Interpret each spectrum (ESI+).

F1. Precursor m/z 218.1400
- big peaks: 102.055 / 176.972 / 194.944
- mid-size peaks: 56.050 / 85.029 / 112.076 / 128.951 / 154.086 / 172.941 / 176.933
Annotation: The ion is C10H20NO4+. A better scan would help confirm this. Retention time: 0.6 min.

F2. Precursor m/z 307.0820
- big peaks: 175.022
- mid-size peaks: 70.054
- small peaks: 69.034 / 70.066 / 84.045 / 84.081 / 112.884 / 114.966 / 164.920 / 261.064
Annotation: By mass alone: 84.081 C5H10N+, 84.045 C4H6NO+, 70.066 C4H8N+. Retention time: 0.6 min.

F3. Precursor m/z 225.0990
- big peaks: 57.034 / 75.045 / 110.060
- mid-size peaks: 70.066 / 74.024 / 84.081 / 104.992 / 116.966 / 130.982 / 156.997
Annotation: Likely inorganic or metal-containing ion. A better scan would help confirm this. Retention time: 0.6 min.

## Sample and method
Mass spectrometer: Q Exactive
Method: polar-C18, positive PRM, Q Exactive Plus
Run type: blank
Title: Massive UTEP BB Pos PRM 04192019
